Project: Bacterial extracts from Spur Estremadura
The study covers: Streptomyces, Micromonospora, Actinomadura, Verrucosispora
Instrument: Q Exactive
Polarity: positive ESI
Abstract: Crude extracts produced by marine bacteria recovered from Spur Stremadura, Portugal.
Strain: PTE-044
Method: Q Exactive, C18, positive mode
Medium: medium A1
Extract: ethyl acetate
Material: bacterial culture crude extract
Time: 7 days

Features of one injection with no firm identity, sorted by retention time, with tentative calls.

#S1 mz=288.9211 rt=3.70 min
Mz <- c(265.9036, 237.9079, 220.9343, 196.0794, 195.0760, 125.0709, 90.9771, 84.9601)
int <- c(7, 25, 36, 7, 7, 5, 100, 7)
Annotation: Likely inorganic or metal-containing ion. Estimated probability 0.80.

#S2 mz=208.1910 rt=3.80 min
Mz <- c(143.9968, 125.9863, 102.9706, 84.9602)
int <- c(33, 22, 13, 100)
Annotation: Ion formula probably C10H26NO3+. This spectrum alone may not be enough to confirm it. Some main peaks are unassigned, so the spectrum may be mixed.

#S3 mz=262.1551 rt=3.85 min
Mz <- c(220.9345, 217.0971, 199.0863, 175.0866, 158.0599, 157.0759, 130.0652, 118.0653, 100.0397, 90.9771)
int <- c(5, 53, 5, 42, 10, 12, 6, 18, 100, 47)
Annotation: Ion formula probably C14H20N3O2+. This ion alone may not settle the call. Estimated probability 0.72.
Annotated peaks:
217.0971 C12H13N2O2+
199.0863 C12H11N2O+
175.0866 C10H11N2O+
158.0599 C10H8NO+
157.0759 C10H9N2+
130.0652 C9H8N+
118.0653 C8H8N+
100.0397 C4H6NO2+

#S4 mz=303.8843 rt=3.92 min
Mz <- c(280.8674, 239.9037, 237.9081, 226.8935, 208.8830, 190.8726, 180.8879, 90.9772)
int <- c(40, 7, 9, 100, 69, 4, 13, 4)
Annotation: Likely inorganic or metal-containing ion. Estimated probability 0.80.

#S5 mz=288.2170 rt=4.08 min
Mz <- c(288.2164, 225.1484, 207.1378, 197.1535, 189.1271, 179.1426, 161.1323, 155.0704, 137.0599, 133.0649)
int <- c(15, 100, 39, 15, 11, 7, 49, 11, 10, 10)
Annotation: C15H30NO4+; most likely C15H26O4 as [M+NH4]+. No structure assigned. Estimated probability 0.88.
Annotated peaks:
288.2164 C15H30NO4+ (precursor)
225.1484 C13H21O3+
207.1378 C13H19O2+
197.1535 C12H21O2+
189.1271 C13H17O+
179.1426 C12H19O+
161.1323 C12H17+
155.0704 C8H11O3+
137.0599 C8H9O2+
133.0649 C9H9O+

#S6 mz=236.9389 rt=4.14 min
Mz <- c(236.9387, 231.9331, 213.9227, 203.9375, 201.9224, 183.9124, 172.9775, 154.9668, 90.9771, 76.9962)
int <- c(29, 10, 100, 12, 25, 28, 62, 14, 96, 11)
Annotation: Likely inorganic or metal-containing ion. Estimated probability 0.80.

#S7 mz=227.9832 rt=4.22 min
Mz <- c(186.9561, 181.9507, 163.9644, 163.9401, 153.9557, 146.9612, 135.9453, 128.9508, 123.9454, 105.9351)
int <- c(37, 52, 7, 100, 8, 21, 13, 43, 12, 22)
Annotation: Likely inorganic or metal-containing ion. Estimated probability 0.80.

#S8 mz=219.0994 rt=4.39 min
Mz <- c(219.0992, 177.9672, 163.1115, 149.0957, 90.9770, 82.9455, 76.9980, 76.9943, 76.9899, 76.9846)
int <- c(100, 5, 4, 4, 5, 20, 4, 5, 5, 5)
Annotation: Ion formula C11H16NaO3+; adduct and structure open. This ion alone may not settle the call.

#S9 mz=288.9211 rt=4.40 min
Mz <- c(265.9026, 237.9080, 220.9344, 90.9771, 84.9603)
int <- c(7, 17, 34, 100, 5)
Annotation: Likely inorganic or metal-containing ion. Estimated probability 0.80.

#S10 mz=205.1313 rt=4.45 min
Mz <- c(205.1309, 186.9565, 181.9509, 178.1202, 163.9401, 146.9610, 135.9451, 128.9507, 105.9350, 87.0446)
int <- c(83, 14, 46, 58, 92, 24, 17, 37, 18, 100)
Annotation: Likely inorganic or metal-containing ion. A better scan would help confirm this. Estimated probability 0.78.

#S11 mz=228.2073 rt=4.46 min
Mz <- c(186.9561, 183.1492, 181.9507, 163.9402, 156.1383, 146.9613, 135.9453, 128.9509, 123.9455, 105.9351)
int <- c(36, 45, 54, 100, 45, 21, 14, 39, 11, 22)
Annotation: Likely inorganic or metal-containing ion. Estimated probability 0.80.

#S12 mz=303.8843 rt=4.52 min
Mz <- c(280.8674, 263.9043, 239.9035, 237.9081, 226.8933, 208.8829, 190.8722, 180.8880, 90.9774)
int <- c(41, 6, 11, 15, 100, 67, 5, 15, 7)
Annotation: Likely inorganic or metal-containing ion. Estimated probability 0.80.

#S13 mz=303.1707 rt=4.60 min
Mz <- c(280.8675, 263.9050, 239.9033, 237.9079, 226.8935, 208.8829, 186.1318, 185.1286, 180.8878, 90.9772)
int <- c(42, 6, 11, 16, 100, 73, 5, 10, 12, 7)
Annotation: Ion formula probably C17H23N2O3+. A better scan would help confirm this. Some main peaks are unassigned, so the spectrum may be mixed.

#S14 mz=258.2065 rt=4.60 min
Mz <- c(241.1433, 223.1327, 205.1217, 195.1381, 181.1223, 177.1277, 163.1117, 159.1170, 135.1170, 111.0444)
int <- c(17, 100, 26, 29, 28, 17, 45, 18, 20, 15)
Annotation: Ion formula C14H28NO3+; adduct and structure open. Estimated probability 0.92.
Annotated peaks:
195.1381 C12H19O2+
181.1223 C11H17O2+
177.1277 C12H17O+
163.1117 C11H15O+
159.1170 C12H15+
135.1170 C10H15+
111.0444 C6H7O2+

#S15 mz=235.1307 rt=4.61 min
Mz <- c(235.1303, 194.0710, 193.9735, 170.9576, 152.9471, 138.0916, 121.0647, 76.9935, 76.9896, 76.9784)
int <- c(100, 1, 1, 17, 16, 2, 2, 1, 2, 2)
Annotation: Ion formula C12H20NaO3+; adduct and structure open. This ion alone may not settle the call.
